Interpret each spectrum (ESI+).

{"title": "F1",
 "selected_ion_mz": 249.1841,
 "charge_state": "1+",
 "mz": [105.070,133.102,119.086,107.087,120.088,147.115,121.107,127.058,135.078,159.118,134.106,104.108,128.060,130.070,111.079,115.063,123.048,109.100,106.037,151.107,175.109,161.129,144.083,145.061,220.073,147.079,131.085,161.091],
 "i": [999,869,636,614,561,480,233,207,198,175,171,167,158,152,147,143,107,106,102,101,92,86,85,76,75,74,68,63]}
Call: Ion formula C16H25O2+; adduct and structure open. Much of the strong signal is not assigned to this ion. RT = 196 s

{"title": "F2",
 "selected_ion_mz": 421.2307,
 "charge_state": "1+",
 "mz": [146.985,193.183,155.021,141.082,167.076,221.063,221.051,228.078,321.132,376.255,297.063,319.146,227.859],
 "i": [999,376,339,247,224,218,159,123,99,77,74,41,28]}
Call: Tentatively Tri(butoxyethyl)phosphate, CCCCOCCOP(=O)(OCCOCCCC)OCCOCCCC or a related isomer (C18H39O7P, [M+Na]+). RT = 202 s

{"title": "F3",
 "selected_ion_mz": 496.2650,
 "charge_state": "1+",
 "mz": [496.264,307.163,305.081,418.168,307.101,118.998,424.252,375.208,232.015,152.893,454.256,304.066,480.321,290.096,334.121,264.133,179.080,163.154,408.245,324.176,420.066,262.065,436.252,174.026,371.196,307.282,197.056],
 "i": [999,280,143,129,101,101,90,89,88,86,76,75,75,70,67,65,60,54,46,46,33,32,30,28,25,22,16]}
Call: Losses from the precursor: C2H2O to 454.256. Low-mass fragments fit 163.154 C6H19N4O+. RT = 226 s

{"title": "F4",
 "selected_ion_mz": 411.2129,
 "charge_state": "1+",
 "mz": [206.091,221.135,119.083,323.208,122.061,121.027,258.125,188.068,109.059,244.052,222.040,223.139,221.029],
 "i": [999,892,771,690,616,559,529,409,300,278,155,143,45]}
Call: Unassigned. RT = 217 s

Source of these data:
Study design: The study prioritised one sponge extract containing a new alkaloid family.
Run details: method: UPLC-QTOF MS/MS, Agilent 6545; run type: standard
Study: Marine Specimens Lab
Accession: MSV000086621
